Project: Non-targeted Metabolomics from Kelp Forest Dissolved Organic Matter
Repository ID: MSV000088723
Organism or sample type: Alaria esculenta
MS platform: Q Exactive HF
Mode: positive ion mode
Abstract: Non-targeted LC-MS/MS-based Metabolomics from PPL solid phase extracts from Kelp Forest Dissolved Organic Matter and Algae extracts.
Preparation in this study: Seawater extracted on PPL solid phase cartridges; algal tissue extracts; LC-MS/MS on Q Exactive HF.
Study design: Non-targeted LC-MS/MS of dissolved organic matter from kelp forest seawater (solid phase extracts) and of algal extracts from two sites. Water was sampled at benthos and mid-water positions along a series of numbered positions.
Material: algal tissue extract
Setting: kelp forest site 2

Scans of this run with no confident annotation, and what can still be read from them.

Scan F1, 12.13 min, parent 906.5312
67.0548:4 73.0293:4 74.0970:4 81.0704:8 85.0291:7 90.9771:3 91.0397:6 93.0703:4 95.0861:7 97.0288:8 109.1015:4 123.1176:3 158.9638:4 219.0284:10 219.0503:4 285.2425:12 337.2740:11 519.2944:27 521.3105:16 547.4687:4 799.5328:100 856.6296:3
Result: Small ions: 97.0288 C5H5O2+, 95.0861 C7H11+, 85.0291 C4H5O2+, 81.0704 C6H9+. No confident formula. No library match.

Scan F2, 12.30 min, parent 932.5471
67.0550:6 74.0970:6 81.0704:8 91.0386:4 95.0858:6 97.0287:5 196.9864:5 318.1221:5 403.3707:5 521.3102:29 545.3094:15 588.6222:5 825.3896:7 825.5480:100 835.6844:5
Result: Small ions: 97.0287 C5H5O2+, 95.0858 C7H11+, 81.0704 C6H9+, 74.0970 C4H12N+. No confident formula. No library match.

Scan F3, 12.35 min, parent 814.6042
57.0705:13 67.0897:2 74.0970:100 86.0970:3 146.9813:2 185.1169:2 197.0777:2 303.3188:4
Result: Small ions: 74.0970 C4H12N+, 57.0705 C4H9+. No confident formula. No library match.

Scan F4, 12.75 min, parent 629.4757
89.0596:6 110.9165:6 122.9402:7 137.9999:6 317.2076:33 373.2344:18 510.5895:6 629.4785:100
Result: Best ion formula, uncertain: C37H66NaO6+.

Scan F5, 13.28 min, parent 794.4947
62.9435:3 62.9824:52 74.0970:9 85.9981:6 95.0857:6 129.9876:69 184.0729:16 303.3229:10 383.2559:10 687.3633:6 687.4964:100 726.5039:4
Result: Small ions: 95.0857 C7H11+, 74.0970 C4H12N+. No confident formula. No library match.

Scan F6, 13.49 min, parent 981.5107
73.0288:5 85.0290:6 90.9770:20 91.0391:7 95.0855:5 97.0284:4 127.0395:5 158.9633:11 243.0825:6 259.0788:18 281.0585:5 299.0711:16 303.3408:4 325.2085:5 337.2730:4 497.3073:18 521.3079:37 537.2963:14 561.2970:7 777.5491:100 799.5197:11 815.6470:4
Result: Small ions: 127.0395 C6H7O3+, 95.0855 C7H11+, 91.0391 C3H7O3+, 85.0290 C4H5O2+, 73.0288 C3H5O2+. No confident formula. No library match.

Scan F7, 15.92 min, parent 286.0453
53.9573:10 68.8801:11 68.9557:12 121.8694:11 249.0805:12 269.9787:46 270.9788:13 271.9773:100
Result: Likely inorganic or metal-containing ion. A better scan would help confirm this. Confidence 0.78.
